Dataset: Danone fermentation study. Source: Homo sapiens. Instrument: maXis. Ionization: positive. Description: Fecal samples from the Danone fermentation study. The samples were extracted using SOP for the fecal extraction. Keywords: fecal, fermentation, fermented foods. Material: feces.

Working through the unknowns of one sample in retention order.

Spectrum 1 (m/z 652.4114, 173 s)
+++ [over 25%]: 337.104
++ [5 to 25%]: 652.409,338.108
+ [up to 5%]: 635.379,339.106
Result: Ion formula probably C28H62NO15+. A better scan would help confirm this.

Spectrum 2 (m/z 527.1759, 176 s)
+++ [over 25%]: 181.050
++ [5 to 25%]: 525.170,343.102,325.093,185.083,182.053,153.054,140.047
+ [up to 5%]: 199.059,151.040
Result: Tentatively COc1cc(C(=O)OCC2OC(Oc3cc(OC)c(OC)c(OC)c3)C(O)C(O)C2O)cc(OC)c1O or a related isomer (C24H30O13, [M+H]+). Likely class: Tannins. Confidence 0.52.
Annotated peaks: m/z 343.102 C15H19O9+ | m/z 199.059 C9H11O5+ | m/z 181.050 C9H9O4+ | m/z 153.054 C8H9O3+
Ranked candidates for C24H30O13 [M+H]+: COc1cc(C(=O)OCC2OC(Oc3cc(OC)c(OC)c(OC)c3)C(O)C(O)C2O)cc(OC)c1O 0.12 | COc1cc(OC)c(OC2OC(COC(=O)c3cc(OC)c(O)c(OC)c3)C(O)C(O)C2O)c(OC)c1 (in silico) 0.04 | none of these 0.84

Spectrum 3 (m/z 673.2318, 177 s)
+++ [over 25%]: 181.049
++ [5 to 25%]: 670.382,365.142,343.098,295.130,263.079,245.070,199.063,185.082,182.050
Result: Composition C30H41O17+; not identified further. A better scan would help confirm this.

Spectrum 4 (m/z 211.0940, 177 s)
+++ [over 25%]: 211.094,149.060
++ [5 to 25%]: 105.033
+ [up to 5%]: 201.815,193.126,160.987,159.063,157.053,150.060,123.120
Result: Ion formula probably C9H16NaO4+.

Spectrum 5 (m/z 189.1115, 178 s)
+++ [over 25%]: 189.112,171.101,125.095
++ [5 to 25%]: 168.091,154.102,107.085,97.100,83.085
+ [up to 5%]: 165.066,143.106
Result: Tentatively Azelaic acid, O=C(O)CCCCCCCC(=O)O (C9H16O4, [M+H]+). Likely class: Fatty Acyls. Confidence 0.66.
Annotated peaks: m/z 189.112 C9H17O4+ (precursor) | m/z 171.101 C9H15O3+ (loss of H2O) | m/z 143.106 C8H15O2+ (loss of CH2O2) | m/z 107.085 C8H11+ (loss of CH6O4) | m/z 97.100 C7H13+ (loss of C2H4O4) | m/z 83.085 C6H11+
Ranked candidates for C9H16O4 [M+H]+: Azelaic acid, O=C(O)CCCCCCCC(=O)O 0.66 | none of these 0.34

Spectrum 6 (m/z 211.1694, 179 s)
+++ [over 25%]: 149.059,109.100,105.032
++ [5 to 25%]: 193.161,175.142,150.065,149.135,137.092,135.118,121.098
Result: Ion formula probably C13H23O2+. Some main peaks are unassigned, so the spectrum may be mixed.

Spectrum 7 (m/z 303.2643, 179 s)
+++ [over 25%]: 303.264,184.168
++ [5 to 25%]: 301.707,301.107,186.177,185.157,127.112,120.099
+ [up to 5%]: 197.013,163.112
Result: Ion formula probably C16H35N2O3+. A better scan would help confirm this. Some main peaks are unassigned, so the spectrum may be mixed.

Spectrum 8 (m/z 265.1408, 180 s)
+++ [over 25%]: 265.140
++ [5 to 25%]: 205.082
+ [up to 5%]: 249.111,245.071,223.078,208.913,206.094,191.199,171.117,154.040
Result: Ion formula probably C13H22NaO4+.

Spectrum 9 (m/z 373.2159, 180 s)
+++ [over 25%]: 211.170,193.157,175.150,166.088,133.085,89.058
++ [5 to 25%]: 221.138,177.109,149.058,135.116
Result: Fragments with one fitting formula: 135.116 C10H15+.

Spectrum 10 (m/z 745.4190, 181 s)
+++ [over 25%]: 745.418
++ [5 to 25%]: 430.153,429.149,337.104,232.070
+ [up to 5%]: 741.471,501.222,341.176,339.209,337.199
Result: Ion formula probably C32H66NaO17+. This ion alone may not settle the call.

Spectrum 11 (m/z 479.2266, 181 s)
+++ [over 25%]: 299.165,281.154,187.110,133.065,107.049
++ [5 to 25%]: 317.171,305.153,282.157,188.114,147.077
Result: C25H35O9+; most likely C25H34O9 as [M+H]+. No structure assigned. A better scan would help confirm this. Confidence 0.78.
Annotated peaks: m/z 281.154 C19H21O2+ | m/z 133.065 C9H9O+ | m/z 107.049 C7H7O+
Ranked candidates for C25H34O9 [M+H]+: OCC1OC(OC(CCc2ccc(O)cc2)CC(O)CCc2ccc(O)cc2)C(O)C(O)C1O 0.31 | OCC1OC(OC(CCc2ccc(O)cc2)C(O)CCCc2ccc(O)cc2)C(O)C(O)C1O 0.05 | OCC1OC(OC(CCCCc2ccc(O)c(O)c2)CCc2ccc(O)cc2)C(O)C(O)C1O 0.04 | none of these 0.60

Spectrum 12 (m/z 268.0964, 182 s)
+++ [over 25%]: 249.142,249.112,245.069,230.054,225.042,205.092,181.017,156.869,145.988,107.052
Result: Ion formula probably C16H14NO3+. A better scan would help confirm this.

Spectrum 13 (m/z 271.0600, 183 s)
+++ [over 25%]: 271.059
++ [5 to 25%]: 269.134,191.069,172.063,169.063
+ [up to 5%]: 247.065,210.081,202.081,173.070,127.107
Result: Ion formula probably C15H11O5+.

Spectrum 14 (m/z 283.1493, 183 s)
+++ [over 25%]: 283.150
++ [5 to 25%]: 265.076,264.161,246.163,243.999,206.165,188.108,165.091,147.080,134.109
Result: No confident match or formula.

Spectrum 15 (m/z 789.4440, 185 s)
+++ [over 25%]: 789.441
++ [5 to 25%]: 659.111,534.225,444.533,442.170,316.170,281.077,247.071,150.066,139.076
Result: Ion formula probably C34H70NaO18+. This ion alone may not settle the call.

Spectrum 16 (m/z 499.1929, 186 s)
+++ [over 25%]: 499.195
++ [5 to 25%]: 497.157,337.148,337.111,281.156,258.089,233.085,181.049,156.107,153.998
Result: Ion formula probably C25H32NaO9+. This ion alone may not settle the call.

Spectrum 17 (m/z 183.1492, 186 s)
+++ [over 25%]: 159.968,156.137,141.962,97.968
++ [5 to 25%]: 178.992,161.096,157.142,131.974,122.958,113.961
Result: Composition C10H19N2O+; not identified further. A better scan would help confirm this. Some main peaks are unassigned, so the spectrum may be mixed.

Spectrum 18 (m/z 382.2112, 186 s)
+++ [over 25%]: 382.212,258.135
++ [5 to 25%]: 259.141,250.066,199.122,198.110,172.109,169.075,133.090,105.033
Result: Ion formula probably C22H28N3O3+. A better scan would help confirm this. Confidence 0.73.
Annotated peaks: m/z 382.212 C22H28N3O3+ (precursor) | m/z 258.135 C15H18N2O2+• | m/z 199.122 C13H15N2+ | m/z 169.075 C11H9N2+ | m/z 105.033 C7H5O+

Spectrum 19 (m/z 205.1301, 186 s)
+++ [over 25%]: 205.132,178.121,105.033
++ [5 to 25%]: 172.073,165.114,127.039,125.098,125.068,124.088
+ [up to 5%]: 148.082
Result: Composition C10H18N2NaO+; not identified further. A better scan would help confirm this. Confidence 0.91.
Annotated peaks: m/z 205.132 C10H18N2NaO+ (precursor) | m/z 178.121 C9H17NNaO+ (loss of HCN) | m/z 125.068 C4H10N2NaO+ (loss of C6H8) | m/z 105.033 C7H5O+

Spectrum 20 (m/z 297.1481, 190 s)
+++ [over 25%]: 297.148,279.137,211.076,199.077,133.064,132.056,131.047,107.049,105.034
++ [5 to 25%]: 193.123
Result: Composition C19H21O3+; not identified further.

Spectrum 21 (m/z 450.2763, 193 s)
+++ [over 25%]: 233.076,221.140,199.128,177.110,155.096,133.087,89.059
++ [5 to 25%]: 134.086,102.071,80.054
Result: Fragments with one fitting formula: 89.059 C4H9O2+. Often a marker: 89.059 (polyethylene glycol unit); isomers are possible.

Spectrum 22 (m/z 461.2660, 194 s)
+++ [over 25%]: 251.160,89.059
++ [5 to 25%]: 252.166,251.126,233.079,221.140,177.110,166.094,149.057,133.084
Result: Ion formula probably C25H37N2O6+. A better scan would help confirm this. Confidence 0.71.
Annotated peaks: m/z 251.160 C10H23N2O5+

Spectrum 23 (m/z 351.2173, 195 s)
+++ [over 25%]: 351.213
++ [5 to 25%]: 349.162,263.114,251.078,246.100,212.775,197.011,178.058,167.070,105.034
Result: Fragments with one fitting formula: 167.070 C9H11O3+.

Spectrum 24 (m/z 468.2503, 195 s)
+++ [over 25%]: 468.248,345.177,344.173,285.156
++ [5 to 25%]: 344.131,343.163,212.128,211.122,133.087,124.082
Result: Ion formula probably C26H34N3O5+. May be an in-source fragment. Confidence 0.89.
Annotated peaks: m/z 468.248 C26H34N3O5+ (precursor) | m/z 344.173 C19H24N2O4+• | m/z 285.156 C14H23NO5+• | m/z 212.128 C11H18NO3+

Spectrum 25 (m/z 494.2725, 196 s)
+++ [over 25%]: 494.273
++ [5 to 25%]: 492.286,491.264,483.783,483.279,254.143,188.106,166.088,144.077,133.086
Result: Composition C24H41NNaO8+; not identified further. This ion alone may not settle the call.

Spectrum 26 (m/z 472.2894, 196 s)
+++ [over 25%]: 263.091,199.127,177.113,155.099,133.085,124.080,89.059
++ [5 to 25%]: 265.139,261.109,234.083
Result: Composition C24H42NO8+; not identified further. A better scan would help confirm this.

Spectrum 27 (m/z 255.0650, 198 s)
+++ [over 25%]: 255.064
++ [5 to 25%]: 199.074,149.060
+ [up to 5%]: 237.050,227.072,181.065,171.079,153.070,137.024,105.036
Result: Composition C15H11O4+; not identified further. Confidence 1.00.
Annotated peaks: m/z 255.064 C15H11O4+ (precursor) | m/z 199.074 C13H11O2+ (loss of C2O2) | m/z 181.065 C13H9O+ (loss of C2H2O3) | m/z 171.079 C12H11O+ (loss of C3O3) | m/z 153.070 C12H9+ | m/z 137.024 C7H5O3+
Ranked candidates for C15H10O4 [M+H]+: Daidzein, O=c1c(-c2ccc(O)cc2)coc2cc(O)ccc12 0.05 | rubiadin, Cc1c(O)cc2c(c1O)C(=O)c1ccccc1C2=O 0.04 | 1,2-dihydroxy-4-methylanthracene-9,10-dione, Cc1cc(O)c(O)c2c1C(=O)c1ccccc1C2=O 0.04 | none of these 0.87

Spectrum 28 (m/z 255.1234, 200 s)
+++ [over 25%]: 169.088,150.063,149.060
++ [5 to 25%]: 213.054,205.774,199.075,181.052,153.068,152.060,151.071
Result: Ion formula probably C13H19O5+. A better scan would help confirm this.

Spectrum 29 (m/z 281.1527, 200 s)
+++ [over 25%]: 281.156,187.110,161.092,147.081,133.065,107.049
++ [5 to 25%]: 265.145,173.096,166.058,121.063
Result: Fragments with one fitting formula: 161.092 C6H13N2O3+, 107.049 C7H7O+.

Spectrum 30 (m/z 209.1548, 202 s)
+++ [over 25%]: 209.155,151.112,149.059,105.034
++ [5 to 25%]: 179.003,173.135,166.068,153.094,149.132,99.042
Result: Fragments with one fitting formula: 149.132 C11H17+.

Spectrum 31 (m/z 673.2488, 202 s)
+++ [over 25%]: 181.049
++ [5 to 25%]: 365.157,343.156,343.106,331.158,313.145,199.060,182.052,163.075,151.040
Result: Ion formula probably C34H41O14+. Confidence 0.83.
Annotated peaks: m/z 199.060 C9H11O5+ | m/z 181.049 C9H9O4+ | m/z 163.075 C10H11O2+

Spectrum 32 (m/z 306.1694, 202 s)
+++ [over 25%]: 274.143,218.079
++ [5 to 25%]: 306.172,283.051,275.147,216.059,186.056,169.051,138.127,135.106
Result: Ion formula probably C17H24NO4+. A better scan would help confirm this. Confidence 0.78.
Annotated peaks: m/z 306.172 C17H24NO4+ (precursor) | m/z 274.143 C16H20NO3+ (loss of CH4O) | m/z 138.127 C9H16N+
Ranked candidates for C17H23NO4 [M+H]+: COC(=O)C1=C(C)NC(C)=C(C(=O)OC)C1C1CC=CCC1 0.22 | none of these 0.78

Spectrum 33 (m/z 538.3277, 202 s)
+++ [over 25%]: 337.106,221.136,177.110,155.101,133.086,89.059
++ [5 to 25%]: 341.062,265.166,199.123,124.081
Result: Fragments with one fitting formula: 89.059 C4H9O2+. Often a marker: 89.059 (polyethylene glycol unit); isomers are possible.

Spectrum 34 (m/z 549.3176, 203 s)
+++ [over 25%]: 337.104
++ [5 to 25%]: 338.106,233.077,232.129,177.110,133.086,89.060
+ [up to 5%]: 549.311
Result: Fragments with one fitting formula: 133.086 C6H13O3+, 89.060 C4H9O2+.
